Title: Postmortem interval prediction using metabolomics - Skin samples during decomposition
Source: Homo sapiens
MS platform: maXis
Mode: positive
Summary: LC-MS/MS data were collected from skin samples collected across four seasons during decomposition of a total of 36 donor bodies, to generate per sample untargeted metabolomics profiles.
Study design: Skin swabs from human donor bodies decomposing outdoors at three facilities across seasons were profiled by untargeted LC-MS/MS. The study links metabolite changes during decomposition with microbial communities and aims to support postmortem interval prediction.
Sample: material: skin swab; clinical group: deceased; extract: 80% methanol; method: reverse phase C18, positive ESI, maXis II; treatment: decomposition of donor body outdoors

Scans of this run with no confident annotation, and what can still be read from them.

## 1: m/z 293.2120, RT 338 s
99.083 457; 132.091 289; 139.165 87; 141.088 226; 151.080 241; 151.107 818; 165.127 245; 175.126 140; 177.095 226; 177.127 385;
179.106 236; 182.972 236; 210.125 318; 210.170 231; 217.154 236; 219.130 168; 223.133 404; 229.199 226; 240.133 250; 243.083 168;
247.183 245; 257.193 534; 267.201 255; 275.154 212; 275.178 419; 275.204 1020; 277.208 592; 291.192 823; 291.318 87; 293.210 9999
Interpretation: Best ion formula, uncertain: C18H29O3+. This scan alone may not settle the call.

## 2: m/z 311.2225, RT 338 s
91.054 776 C7H7+; 95.088 801; 135.080 645 C9H11O+; 135.126 1087; 141.124 741; 149.043 609; 152.077 681; 165.123 645; 167.110 621; 183.778 776;
189.118 645; 193.052 561; 233.136 478; 237.223 621 C16H29O+ (loss of C2H2O3); 247.195 812; 247.214 490; 249.073 585; 249.227 908; 253.175 466; 259.081 645;
266.229 825; 267.064 657; 275.200 920 C18H27O2+ (loss of 2 H2O); 277.211 2629; 291.163 585; 291.193 752; 292.221 526; 293.153 920; 293.209 9999 C18H29O3+ (loss of H2O); 294.218 2246;
295.229 3010; 297.108 621; 309.082 741; 309.124 1194; 309.163 573; 309.205 980
Interpretation: Ion C18H31O4+, likely [M+H]+ of C18H30O4; structure open. This scan alone may not settle the call. (p = 0.78)

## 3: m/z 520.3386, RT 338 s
86.099 1643; 99.044 1523 C5H7O2+; 104.109 9999 C5H14NO+; 151.101 1095; 163.071 1095; 167.102 1357; 171.104 1190; 181.110 1285; 184.075 7167; 195.101 1809 C11H15O3+;
201.151 1310; 211.068 1214; 227.154 1166; 230.057 1142 C9H13NO4P+; 261.141 1190; 272.204 1262 C18H26NO+; 273.202 1238; 275.181 1095 C21H23+; 298.038 1523; 307.158 1119;
336.230 1142 C16H35NO4P+; 342.929 1714; 360.228 1595 C18H35NO4P+; 364.168 1119; 365.123 1095; 368.203 1238; 385.200 1285; 389.052 1357; 403.183 1119; 439.140 1119;
441.361 1238; 475.277 1380 C24H44O7P+ (loss of C2H7N); 481.335 1166; 502.313 1380; 518.309 1310; 520.337 8593 precursor
Interpretation: Best ion formula, uncertain: C26H51NO7P+. Class: Glycerophospholipids. (p = 0.81)

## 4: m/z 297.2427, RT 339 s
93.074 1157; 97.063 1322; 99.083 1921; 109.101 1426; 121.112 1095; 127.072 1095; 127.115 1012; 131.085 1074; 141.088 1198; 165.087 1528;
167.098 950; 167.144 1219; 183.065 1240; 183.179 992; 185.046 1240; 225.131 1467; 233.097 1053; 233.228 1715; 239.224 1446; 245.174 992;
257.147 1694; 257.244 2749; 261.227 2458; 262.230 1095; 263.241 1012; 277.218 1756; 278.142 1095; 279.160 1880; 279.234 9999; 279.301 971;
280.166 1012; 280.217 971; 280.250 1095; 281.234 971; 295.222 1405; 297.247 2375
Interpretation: Best ion formula, uncertain: C18H33O3+. Much of the strong signal is not assigned to this ion.

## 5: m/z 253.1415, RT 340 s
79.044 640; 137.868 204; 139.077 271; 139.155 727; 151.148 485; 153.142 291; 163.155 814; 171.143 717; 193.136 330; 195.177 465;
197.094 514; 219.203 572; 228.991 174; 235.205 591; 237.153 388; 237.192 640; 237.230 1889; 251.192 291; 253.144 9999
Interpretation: Best ion formula, uncertain: C14H21O4+. This scan alone may not settle the call.

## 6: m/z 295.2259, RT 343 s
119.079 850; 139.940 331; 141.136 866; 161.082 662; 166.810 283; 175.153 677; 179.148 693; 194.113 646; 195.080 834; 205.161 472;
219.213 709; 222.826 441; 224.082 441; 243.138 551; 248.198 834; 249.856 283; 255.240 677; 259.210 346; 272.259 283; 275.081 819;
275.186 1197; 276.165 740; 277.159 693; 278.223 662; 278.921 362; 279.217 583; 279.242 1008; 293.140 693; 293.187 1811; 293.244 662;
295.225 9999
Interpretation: Best ion formula, uncertain: C18H31O3+. This scan alone may not settle the call.

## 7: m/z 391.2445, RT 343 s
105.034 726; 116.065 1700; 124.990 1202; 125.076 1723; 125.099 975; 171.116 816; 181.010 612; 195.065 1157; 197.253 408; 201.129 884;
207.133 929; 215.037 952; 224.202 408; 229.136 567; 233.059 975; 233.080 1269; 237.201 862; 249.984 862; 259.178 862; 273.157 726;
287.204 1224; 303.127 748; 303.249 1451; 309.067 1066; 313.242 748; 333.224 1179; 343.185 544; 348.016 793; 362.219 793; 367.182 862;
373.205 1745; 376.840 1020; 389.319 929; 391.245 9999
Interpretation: Best ion formula, uncertain: C23H35O5+. This scan alone may not settle the call.

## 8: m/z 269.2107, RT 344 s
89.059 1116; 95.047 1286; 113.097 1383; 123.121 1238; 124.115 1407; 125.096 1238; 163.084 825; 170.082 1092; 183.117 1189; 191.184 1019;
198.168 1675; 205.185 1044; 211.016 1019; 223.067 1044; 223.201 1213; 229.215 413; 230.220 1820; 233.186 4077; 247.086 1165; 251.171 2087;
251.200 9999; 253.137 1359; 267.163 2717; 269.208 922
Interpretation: Best ion formula, uncertain: C16H29O3+. This scan alone may not settle the call.

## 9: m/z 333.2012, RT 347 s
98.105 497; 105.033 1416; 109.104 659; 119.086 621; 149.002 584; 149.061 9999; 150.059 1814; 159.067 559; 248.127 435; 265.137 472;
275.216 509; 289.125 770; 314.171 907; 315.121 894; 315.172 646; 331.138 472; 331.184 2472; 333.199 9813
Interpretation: Formula candidates: C15H29N2O6+, score 0.10.

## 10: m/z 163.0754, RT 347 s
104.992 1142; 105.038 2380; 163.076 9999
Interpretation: Best ion formula, uncertain: C10H11O2+.

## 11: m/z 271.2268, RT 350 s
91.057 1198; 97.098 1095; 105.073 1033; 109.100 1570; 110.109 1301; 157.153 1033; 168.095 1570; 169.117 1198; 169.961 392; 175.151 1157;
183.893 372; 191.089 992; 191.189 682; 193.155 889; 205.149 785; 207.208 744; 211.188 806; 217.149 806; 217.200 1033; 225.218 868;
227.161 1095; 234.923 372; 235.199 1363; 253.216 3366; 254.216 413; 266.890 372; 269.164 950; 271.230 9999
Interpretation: Best ion formula, uncertain: C16H31O3+.

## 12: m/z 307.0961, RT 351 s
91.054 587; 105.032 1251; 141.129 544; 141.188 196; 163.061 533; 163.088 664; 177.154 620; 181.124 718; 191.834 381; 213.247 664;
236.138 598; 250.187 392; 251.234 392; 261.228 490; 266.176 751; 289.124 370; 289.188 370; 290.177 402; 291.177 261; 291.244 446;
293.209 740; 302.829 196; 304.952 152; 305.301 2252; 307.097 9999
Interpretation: Best ion formula, uncertain: C17H16NaO4+. This scan alone may not settle the call.

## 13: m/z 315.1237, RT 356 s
105.028 1617; 149.059 9999 C9H9O2+ (piece *CCOC(=O)c1ccccc1); 150.061 1032; 279.237 413; 295.222 430; 298.238 426
Interpretation: [M+H]+ of C18H18O5, probably Diethylene glycol dibenzoate, O=C(OCCOCCOC(=O)c1ccccc1)c1ccccc1. This scan alone may not settle the call. (p = 0.86).
Ranked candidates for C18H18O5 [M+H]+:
  Diethylene glycol dibenzoate, O=C(OCCOCCOC(=O)c1ccccc1)c1ccccc1 0.86
  other 0.14

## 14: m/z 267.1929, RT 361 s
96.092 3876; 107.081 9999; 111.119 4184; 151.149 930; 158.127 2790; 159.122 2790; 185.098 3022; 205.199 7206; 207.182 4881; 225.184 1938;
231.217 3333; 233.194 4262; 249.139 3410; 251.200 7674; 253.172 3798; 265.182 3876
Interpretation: Neutral losses: HCl to 231.217, C2H2O to 225.184. Fragments with one fitting formula: 151.149 C11H19+, 111.119 C8H15+.

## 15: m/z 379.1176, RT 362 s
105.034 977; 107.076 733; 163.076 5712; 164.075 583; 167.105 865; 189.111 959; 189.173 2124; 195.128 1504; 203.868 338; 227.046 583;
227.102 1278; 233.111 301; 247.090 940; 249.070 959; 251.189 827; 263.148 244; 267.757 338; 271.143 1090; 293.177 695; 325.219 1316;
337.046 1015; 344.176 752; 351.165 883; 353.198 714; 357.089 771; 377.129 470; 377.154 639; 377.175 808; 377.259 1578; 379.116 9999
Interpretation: Best ion formula, uncertain: C20H20NaO6+. This scan alone may not settle the call.

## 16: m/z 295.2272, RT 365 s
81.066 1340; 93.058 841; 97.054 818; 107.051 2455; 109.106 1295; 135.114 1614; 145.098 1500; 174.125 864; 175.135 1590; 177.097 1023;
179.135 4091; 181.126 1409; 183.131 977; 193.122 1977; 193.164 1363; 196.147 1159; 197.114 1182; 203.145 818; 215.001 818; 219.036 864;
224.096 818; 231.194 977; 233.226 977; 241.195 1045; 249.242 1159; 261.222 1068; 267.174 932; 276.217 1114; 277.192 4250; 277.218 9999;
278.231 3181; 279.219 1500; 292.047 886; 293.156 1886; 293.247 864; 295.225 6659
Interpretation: Best ion formula, uncertain: C18H31O3+.
